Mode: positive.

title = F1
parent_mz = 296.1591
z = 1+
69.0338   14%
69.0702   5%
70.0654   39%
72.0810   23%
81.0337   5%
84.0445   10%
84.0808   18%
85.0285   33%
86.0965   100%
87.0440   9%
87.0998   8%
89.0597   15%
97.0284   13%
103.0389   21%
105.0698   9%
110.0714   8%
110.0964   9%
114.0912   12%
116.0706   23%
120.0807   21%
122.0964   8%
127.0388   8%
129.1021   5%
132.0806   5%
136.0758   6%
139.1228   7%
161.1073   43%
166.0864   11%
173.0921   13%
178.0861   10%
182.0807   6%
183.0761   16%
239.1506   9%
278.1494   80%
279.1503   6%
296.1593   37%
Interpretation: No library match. Tentative formulas, best first: C14H22N3O4+, score 0.79. If right, neutral C14H21N3O4, [M+H]+. Under C14H22N3O4+: assigned ions: 278.1494 C14H20N3O3+, 183.0761 C8H11N2O3+, 182.0807 C9H12NO3+, 178.0861 C10H12NO2+, 173.0921 C7H13N2O3+, 166.0864 C9H12NO2+, 161.1073 C10H13N2+, 139.1228 C8H15N2+, 136.0758 C8H10NO+, 132.0806 C9H10N+, 129.1021 C6H13N2O+, 127.0388 C6H7O3+, 122.0964 C8H12N+, 120.0807 C8H10N+, 116.0706 C5H10NO2+, 114.0912 C6H12NO+, 110.0964 C7H12N+, 110.0714 C5H8N3+, 105.0698 C8H9+, 103.0389 C4H7O3+, 97.0284 C5H5O2+, 87.0440 C4H7O2+, 86.0965 C5H12N+, 85.0285 C4H5O2+, 84.0808 C5H10N+, 84.0445 C4H6NO+, 81.0337 C5H5O+, 72.0810 C4H10N+, 70.0654 C4H8N+, 69.0702 C5H9+, 69.0338 C4H5O+. Precursor loses H2O to 278.1494. It comes off at 0.6 min.

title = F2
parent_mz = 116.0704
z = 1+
56.9652   14%
59.0496   4% <C3H7O+ (loss of C2H3NO)>
70.0654   100% <C4H8N+ (loss of CH2O2)>
71.0687   3%
91.0228   3%
105.0385   5%
116.0706   29% <C5H10NO2+ precursor>
Interpretation: [M+H]+ of C5H9NO2; a weak lead is Proline, O=C(O)C1CCCN1 or something close to it. (p = 0.61). It comes off at 0.6 min.
Candidates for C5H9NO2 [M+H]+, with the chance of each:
  Proline, O=C(O)C1CCCN1, p=0.24
  something else, p=0.76

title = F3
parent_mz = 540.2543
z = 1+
70.0654   28% <C4H8N+>
72.0810   23% <C4H10N+>
84.0808   10% <C5H10N+>
86.0965   10% <C5H12N+>
116.0706   77% <C5H10NO2+>
127.0865   17% <C6H11N2O+>
136.0756   29% <C8H10NO+>
138.0549   11% <C7H8NO2+>
150.0913   41% <C9H12NO+>
156.0656   8% <C7H10NO3+>
180.1017   21% <C10H14NO2+>
182.1175   18% <C10H16NO2+>
198.1124   21% <C10H16NO3+>
213.1235   31% <C10H17N2O3+>
214.0863   24% <C13H12NO2+>
216.1231   100% <C10H18NO4+>
225.1231   10% <C11H17N2O3+>
234.1335   16% <C10H20NO5+>
235.1438   15% <C13H19N2O2+>
262.1064   14% <C14H16NO4+>
263.1388   9% <C14H19N2O3+>
280.1166   15% <C14H18NO5+>
282.1422   8%
313.1540   98% <C18H21N2O3+>
314.1575   9%
315.1697   20% <C18H23N2O3+>
341.1498   65%
343.1654   20% <C19H23N2O4+ (loss of C6H15NO6)>
357.1435   8%
361.1757   48% <C19H25N2O5+ (loss of C6H13NO5)>
371.1602   21%
379.1884   18% <C22H25N3O3+•>
389.1709   12% <C20H25N2O6+ (loss of C5H13NO4)>
421.2039   12% <C17H31N3O9+•>
456.2128   41% <C24H30N3O6+ (loss of CH8O4)>
486.2241   9% <C25H32N3O7+ (loss of 3 H2O)>
Interpretation: Likely formula C25H37N3O10 ([M+H]+, ion C25H38N3O10+). Likely class: Carboxylic acids and derivatives. (p = 0.90). It comes off at 0.7 min.
Candidates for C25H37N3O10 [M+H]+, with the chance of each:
  CC(C)C(NCC(=O)C(O)C(O)C(O)CO)C(=O)NC(Cc1ccc(O)cc1)C(=O)N1CCCC1C(=O)O (in silico), p=0.11
  CC(C)C(NC(=O)C(Cc1ccc(O)cc1)NCC(=O)C(O)C(O)C(O)CO)C(=O)N1CCCC1C(=O)O (in silico), p=0.06
  something else, p=0.83

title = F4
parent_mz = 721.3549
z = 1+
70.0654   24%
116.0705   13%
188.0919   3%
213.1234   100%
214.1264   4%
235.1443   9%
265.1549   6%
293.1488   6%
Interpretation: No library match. Tentative formulas, best first: C36H53N2O13+, score 0.08. By mass alone: 116.0705 C5H10NO2+, 70.0654 C4H8N+. It comes off at 0.9 min.

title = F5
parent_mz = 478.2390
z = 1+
70.0654   26% <C4H8N+>
72.0810   12% <C4H10N+>
86.0965   17% <C5H12N+>
116.0705   100% <C5H10NO2+>
120.0808   6% <C8H10N+>
138.0548   7% <C7H8NO2+>
155.1178   9% <C8H15N2O+>
173.1284   20% <C8H17N2O2+>
184.0604   6% <C8H10NO4+>
197.1282   7% <C10H17N2O2+>
200.0915   9% <C9H14NO4+>
201.1230   6% <C9H17N2O3+>
204.0866   19% <C8H14NO5+>
207.1126   10% <C11H15N2O2+>
212.1279   7% <C11H18NO3+>
215.1391   15% <C10H19N2O3+>
217.1179   19% <C9H17N2O4+>
218.1024   8% <C9H16NO5+>
230.1385   6% <C11H20NO4+>
235.1077   12% <C12H15N2O3+>
237.1233   7% <C12H17N2O3+>
239.1390   6% <C12H19N2O3+>
251.1387   79% <C13H19N2O3+>
253.1543   8% <C13H21N2O3+>
255.1337   9% <C12H19N2O4+>
265.1178   10%
279.1334   64%
281.1489   30% <C14H21N2O4+ (loss of C6H15NO6)>
283.1280   9% <C13H19N2O5+ (loss of C7H17NO5)>
299.1593   47% <C14H23N2O5+ (loss of C6H13NO5)>
309.1438   19%
317.1703   35% <C14H25N2O6+ (loss of C6H11NO4)>
327.1545   17% <C15H23N2O6+ (loss of C5H13NO4)>
345.1658   17% <C15H25N2O7+ (loss of C5H11NO3)>
394.1972   41% <C19H28N3O6+ (loss of CH8O4)>
424.2075   7% <C20H30N3O7+ (loss of 3 H2O)>
Interpretation: Likely formula C20H35N3O10 ([M+H]+, ion C20H36N3O10+). (p = 0.79). It comes off at 0.6 min.
Candidates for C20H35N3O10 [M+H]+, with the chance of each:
  CC(C)CC(NC(=O)C(CO)NCC(=O)C(O)C(O)C(O)CO)C(=O)N1CCCC1C(=O)O (in silico), p=0.07
  CCC(C)C(NC(=O)C(CO)NCC(=O)C(O)C(O)C(O)CO)C(=O)N1CCCC1C(=O)O (in silico), p=0.03
  something else, p=0.90

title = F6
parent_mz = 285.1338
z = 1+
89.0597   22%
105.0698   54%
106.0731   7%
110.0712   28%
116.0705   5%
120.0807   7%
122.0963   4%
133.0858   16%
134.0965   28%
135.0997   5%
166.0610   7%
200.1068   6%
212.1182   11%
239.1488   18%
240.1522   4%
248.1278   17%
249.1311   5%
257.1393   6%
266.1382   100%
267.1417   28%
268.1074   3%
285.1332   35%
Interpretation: Best ion formula, uncertain: C15H17N4O2+. It comes off at 0.7 min.

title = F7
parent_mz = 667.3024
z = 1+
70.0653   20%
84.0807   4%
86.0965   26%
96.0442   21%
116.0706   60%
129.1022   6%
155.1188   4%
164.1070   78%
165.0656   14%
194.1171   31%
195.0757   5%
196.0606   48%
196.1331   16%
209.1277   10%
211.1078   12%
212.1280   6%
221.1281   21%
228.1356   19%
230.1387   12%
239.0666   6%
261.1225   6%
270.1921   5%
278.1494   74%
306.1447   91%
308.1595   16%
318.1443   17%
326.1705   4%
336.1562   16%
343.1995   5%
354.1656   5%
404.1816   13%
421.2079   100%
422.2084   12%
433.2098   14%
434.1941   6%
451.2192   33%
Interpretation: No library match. Formula: undetermined. By mass alone: 164.1070 C10H14NO+, 129.1022 C6H13N2O+, 116.0706 C5H10NO2+, 96.0442 C5H6NO+, 86.0965 C5H12N+, 70.0653 C4H8N+. It comes off at 0.8 min.

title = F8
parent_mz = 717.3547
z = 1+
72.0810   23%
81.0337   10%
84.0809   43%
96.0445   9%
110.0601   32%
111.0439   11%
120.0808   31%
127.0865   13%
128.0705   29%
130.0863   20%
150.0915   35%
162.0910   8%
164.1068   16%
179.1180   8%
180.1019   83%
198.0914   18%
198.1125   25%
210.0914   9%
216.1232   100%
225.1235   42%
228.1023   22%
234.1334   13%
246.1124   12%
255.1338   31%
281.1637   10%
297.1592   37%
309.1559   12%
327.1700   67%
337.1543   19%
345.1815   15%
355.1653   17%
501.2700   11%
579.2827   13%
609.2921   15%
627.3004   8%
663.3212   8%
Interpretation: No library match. Tentative formulas, best first: C32H53N4O14+, score 0.09. By mass alone: 164.1068 C10H14NO+, 150.0915 C9H12NO+, 130.0863 C6H12NO2+, 128.0705 C6H10NO2+, 127.0865 C6H11N2O+, 120.0808 C8H10N+, 111.0439 C6H7O2+, 110.0601 C6H8NO+, 96.0445 C5H6NO+, 84.0809 C5H10N+, 81.0337 C5H5O+, 72.0810 C4H10N+. It comes off at 0.5 min.

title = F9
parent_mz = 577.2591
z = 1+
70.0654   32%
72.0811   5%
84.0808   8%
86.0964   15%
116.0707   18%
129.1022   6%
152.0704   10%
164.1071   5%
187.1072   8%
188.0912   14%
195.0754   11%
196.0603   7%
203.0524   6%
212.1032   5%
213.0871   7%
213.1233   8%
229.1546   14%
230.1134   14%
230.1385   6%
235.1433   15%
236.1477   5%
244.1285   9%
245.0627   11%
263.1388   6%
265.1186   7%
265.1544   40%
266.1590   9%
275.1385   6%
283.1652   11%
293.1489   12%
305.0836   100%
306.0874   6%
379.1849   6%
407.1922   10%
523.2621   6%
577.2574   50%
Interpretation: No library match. Formula: undetermined. By mass alone: 164.1071 C10H14NO+, 152.0704 C8H10NO2+, 129.1022 C6H13N2O+, 116.0707 C5H10NO2+, 86.0964 C5H12N+, 84.0808 C5H10N+, 72.0811 C4H10N+, 70.0654 C4H8N+. It comes off at 0.8 min.

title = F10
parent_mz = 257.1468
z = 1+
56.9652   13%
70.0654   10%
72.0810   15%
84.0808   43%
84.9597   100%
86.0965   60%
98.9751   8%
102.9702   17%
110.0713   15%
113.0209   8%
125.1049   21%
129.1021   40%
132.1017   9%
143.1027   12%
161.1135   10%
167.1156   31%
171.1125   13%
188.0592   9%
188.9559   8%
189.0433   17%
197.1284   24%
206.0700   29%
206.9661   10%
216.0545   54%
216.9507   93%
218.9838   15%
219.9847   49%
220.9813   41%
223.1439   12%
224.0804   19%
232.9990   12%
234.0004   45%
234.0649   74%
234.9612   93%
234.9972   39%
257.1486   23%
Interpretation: The ion is C10H22N2NaO4+. This ion alone may not settle the call. Much of the strong signal is not assigned to this ion. It comes off at 0.3 min.

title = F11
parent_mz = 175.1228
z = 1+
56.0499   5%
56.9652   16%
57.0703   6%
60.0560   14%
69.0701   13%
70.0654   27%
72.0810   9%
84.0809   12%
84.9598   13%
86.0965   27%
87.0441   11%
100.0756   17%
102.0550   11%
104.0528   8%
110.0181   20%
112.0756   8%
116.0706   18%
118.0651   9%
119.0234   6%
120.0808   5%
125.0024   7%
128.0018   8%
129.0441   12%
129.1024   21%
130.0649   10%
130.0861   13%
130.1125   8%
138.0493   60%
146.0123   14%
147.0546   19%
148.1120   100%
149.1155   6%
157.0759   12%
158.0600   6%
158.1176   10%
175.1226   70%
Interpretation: The ion is C11H15N2+. Much of the strong signal is not assigned to this ion. It comes off at 0.8 min.

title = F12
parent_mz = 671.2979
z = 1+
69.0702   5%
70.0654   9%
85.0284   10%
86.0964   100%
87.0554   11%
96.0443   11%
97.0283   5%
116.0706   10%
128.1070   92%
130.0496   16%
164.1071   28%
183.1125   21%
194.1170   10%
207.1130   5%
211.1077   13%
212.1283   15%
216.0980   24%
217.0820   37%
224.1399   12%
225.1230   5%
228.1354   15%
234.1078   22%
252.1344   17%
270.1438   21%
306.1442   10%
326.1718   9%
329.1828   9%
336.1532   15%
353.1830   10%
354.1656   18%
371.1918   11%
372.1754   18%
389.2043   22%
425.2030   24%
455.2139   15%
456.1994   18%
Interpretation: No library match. Formula: undetermined. By mass alone: 164.1071 C10H14NO+, 130.0496 C5H8NO3+, 128.1070 C7H14NO+, 116.0706 C5H10NO2+, 97.0283 C5H5O2+, 96.0443 C5H6NO+, 87.0554 C3H7N2O+, 86.0964 C5H12N+, 85.0284 C4H5O2+, 70.0654 C4H8N+. It comes off at 0.9 min.

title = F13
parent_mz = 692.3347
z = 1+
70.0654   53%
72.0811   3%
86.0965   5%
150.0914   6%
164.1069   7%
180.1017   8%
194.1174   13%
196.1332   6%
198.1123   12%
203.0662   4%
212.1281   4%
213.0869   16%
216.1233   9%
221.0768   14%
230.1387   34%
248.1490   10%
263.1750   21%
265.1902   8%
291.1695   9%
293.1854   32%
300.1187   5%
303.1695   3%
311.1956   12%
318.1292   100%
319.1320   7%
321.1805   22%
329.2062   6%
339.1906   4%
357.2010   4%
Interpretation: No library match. Formula: undetermined. By mass alone: 164.1069 C10H14NO+, 150.0914 C9H12NO+, 86.0965 C5H12N+, 70.0654 C4H8N+. It comes off at 0.7 min.

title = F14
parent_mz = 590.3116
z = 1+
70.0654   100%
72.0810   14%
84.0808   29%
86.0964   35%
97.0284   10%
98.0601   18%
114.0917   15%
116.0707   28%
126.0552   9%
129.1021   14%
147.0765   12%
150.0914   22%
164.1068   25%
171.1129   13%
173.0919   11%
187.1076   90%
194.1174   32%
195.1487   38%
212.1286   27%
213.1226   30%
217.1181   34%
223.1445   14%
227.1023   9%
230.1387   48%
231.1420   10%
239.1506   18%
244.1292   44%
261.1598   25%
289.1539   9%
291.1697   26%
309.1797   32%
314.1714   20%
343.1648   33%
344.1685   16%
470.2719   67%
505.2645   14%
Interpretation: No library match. Formula: undetermined. By mass alone: 173.0919 C7H13N2O3+, 171.1129 C8H15N2O2+, 164.1068 C10H14NO+, 150.0914 C9H12NO+, 147.0765 C5H11N2O3+, 129.1021 C6H13N2O+, 126.0552 C6H8NO2+, 116.0707 C5H10NO2+, 114.0917 C6H12NO+, 98.0601 C5H8NO+, 97.0284 C5H5O2+, 86.0964 C5H12N+, 84.0808 C5H10N+, 72.0810 C4H10N+, 70.0654 C4H8N+. It comes off at 0.9 min.

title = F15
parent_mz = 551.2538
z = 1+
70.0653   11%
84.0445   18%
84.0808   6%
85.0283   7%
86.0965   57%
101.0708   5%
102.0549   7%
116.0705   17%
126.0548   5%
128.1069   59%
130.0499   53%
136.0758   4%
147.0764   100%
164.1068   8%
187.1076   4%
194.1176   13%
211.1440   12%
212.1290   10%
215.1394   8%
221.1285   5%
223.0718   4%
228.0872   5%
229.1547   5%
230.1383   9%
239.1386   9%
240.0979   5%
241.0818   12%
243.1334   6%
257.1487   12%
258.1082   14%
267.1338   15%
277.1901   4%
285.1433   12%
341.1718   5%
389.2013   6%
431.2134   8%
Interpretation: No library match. Tentative formulas, best first: C34H35N2O5+, score 0.25. By mass alone: 164.1068 C10H14NO+, 147.0764 C5H11N2O3+, 130.0499 C5H8NO3+, 128.1069 C7H14NO+, 126.0548 C6H8NO2+, 116.0705 C5H10NO2+, 102.0549 C4H8NO2+, 86.0965 C5H12N+, 85.0283 C4H5O2+, 84.0808 C5H10N+, 84.0445 C4H6NO+, 70.0653 C4H8N+. It comes off at 0.8 min.

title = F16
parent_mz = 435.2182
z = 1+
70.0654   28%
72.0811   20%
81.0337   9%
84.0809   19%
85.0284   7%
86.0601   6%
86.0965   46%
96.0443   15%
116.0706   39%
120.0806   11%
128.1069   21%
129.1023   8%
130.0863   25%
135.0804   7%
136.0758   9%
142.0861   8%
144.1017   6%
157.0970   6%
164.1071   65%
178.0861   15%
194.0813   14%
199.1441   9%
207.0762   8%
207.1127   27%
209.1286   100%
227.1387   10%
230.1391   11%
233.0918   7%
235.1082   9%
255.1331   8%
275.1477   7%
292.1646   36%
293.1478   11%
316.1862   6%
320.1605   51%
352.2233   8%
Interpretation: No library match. Formula: undetermined. By mass alone: 164.1071 C10H14NO+, 157.0970 C7H13N2O2+, 144.1017 C7H14NO2+, 142.0861 C7H12NO2+, 136.0758 C8H10NO+, 135.0804 C9H11O+, 130.0863 C6H12NO2+, 129.1023 C6H13N2O+, 128.1069 C7H14NO+, 120.0806 C8H10N+, 116.0706 C5H10NO2+, 96.0443 C5H6NO+, 86.0965 C5H12N+, 86.0601 C4H8NO+, 85.0284 C4H5O2+, 84.0809 C5H10N+, 81.0337 C5H5O+, 72.0811 C4H10N+, 70.0654 C4H8N+. It comes off at 1.0 min.

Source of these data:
Species: Homo sapiens
MS platform: Q Exactive
Study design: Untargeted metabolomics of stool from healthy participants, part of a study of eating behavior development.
Material: stool
Extract: ethanol-water (9:1)
Clinical group: healthy
Method: C18 RP-UHPLC, Q Exactive, positive mode
Project: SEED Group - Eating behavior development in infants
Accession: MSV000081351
